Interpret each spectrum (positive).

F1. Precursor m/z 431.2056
105.0694 75 C8H9+
107.0864 112 C8H11+
111.0481 61
129.0558 54 C6H9O3+
132.9462 42
133.0650 999 C9H9O+
134.0681 149
135.0735 44
151.0740 69
297.1287 57 C22H17O+
Annotation: Best ion formula, uncertain: C24H31O7+. This scan alone may not settle the call. Eluted at 342 s.

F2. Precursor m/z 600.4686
89.0594 265 C4H9O2+
133.0856 341 C6H13O3+
177.1156 177
226.9510 94
301.1418 999
302.1443 106
327.2036 102 C14H31O8+
377.8318 93
415.2531 378 C18H39O10+
417.2597 87
Annotation: The ion is C30H66NO10+. Class: Organooxygen compounds. Eluted at 439 s.

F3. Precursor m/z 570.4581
89.0603 501 C4H9O2+
101.0064 135
133.0871 999 C6H13O3+
177.1135 472 C8H17O4+
221.1328 228 C17H17+
239.1462 154
327.2014 219 C14H31O8+
328.2041 139
371.2280 755 C16H35O9+
372.2286 240
Annotation: Ion C29H64NO9+, likely [M+NH4]+ of C29H60O9; structure open. Class: Organooxygen compounds. This scan alone may not settle the call. Eluted at 463 s.
Possible structures for C29H60O9 [M+NH4]+ (probability): 0.22 CCCCCCCCCCCC(C)OCCOCCOCCOCCOCCOCCOCCOCCO; 0.15 CCCCCCCCCCCCCOCCOCCOCCOCCOCCOCCOCCOCCO; 0.63 something else

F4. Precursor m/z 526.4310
89.0619 461
133.0868 999
164.9199 118
177.1107 514
233.1257 110
283.1738 145 C12H27O7+
301.1295 97
308.9268 118
327.2013 779 C14H31O8+
328.2127 153
Annotation: Ion C27H60NO8+, likely [M+NH4]+ of C27H56O8; structure open. Class: Organooxygen compounds. This scan alone may not settle the call. Eluted at 466 s.
Possible structures for C27H56O8 [M+NH4]+ (probability): 0.15 CCCCCCCCCCCCCOCCOCCOCCOCCOCCOCCOCCO; 0.08 CCCCCCCCCCCC(C)OCCOCCOCCOCCOCCOCCOCCO (in silico); 0.77 something else

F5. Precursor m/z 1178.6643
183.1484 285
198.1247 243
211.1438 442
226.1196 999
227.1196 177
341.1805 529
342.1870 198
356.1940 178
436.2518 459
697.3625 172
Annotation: Not annotated. Eluted at 301 s.

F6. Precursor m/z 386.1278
106.0656 124 C7H8N+
108.0440 95 C6H6NO+
153.0759 88 C6H9N4O+
157.0491 111
215.0930 159 C11H11N4O+
229.1091 999 C12H13N4O+
230.1160 431
231.1248 368 C12H15N4O+
293.0747 156 C17H13N2OS+
386.1276 379 C18H20N5O3S+ (precursor)
Annotation: Ion C18H20N5O3S+, likely [M+H]+ of C18H19N5O3S; structure open. This scan alone may not settle the call. Eluted at 340 s.
Possible structures for C18H19N5O3S [M+H]+ (probability): 0.08 COc1ccc(C)c(Nc2nccnc2NS(=O)(=O)c2cccc(N)c2)c1; 0.04 Nc1ccc(S(=O)(=O)Nc2nc3ccccc3nc2N2CCOCC2)cc1; 0.88 something else

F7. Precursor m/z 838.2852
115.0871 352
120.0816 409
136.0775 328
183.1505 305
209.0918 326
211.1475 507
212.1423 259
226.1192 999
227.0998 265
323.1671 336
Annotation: By mass alone: 120.0816 C8H10N+, 115.0871 C5H11N2O+. Commonly read as 120.0816 (phenylalanine immonium), though other structures fit. Eluted at 300 s.

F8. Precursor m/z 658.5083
87.0445 151 C4H7O2+
89.0618 288
133.0860 999 C6H13O3+
151.0362 148
177.1140 464 C8H17O4+
221.1412 161
276.7814 138
459.2776 518 C20H43O11+
460.2818 242
462.2818 140
Annotation: Best ion formula, uncertain: C33H72NO11+. This scan alone may not settle the call. Eluted at 460 s.
Possible structures for C33H68O11 [M+NH4]+ (probability): 0.24 C13-Alcohol-10-ethoxylate, CCCCCCCCCCCCCOCCOCCOCCOCCOCCOCCOCCOCCOCCOCCO; 0.76 something else

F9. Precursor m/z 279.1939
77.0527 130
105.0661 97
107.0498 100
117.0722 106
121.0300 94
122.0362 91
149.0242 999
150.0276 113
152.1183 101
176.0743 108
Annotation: Candidate ion formulas, none certain: C17H27O3+ (score 0.16, explains 37%). Eluted at 467 s.

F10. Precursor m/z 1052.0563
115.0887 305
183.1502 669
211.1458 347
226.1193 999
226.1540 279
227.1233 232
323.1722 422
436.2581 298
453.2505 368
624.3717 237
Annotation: No confident match or formula. Eluted at 299 s.

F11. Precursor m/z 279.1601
121.0297 107 C7H5O2+
149.0245 999 C8H5O3+
150.0271 107
Annotation: Tentatively Dibutyl phthalate, CCCCOC(=O)c1ccccc1C(=O)OCCCC or a related isomer (C16H22O4, [M+H]+). Class: Benzene and substituted derivatives. Eluted at 435 s.
Possible structures for C16H22O4 [M+H]+ (probability): 0.51 Dibutyl phthalate, CCCCOC(=O)c1ccccc1C(=O)OCCCC; 0.15 Diisobutyl phthalate, CC(C)COC(=O)c1ccccc1C(=O)OCC(C)C; 0.03 MEHP, CCCCC(CC)COC(=O)c1ccccc1C(=O)O; 0.31 something else

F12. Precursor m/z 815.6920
86.0962 104 C5H12N+
142.0734 125
159.9692 118
184.0742 999
239.1336 120
314.9333 125
400.9766 138
456.2163 108
606.6359 104
615.7716 133
Annotation: Tentatively the lipid SM 42:1;O2 (C47H95N2O6P, [M+H]+). This scan alone may not settle the call. Eluted at 411 s.

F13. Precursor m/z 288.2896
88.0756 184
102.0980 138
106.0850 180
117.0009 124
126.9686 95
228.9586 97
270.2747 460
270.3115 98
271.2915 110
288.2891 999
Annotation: Best ion formula, uncertain: C17H38NO2+. Eluted at 341 s.

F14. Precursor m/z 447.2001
105.0733 134
107.0804 165
111.0412 110 C4H8NaO2+
129.0536 118
133.0652 999 C9H9O+
147.0685 108
197.0593 108
207.0699 121
258.1372 100
284.9635 105
Annotation: Tentatively Didrovaltrate, CC(=O)OC1CC2C(COC(=O)CC(C)C)=COC(OC(=O)CC(C)C)C2C12CO2 or a related isomer (C22H32O8, [M+Na]+). Eluted at 316 s.
Possible structures for C22H32O8 [M+Na]+ (probability): 0.38 Didrovaltrate, CC(=O)OC1CC2C(COC(=O)CC(C)C)=COC(OC(=O)CC(C)C)C2C12CO2; 0.62 something else

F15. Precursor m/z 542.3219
86.1000 74
125.0056 46
135.1144 48
138.0625 46
146.9826 161
184.0743 999
185.0774 117
337.2711 77 C21H37O3+
362.8565 58
383.2650 55
Annotation: Tentatively the lipid LPC 20:5 (C28H48NO7P, [M+H]+). Eluted at 382 s.

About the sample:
Source: Homo sapiens
MS platform: maXis
Run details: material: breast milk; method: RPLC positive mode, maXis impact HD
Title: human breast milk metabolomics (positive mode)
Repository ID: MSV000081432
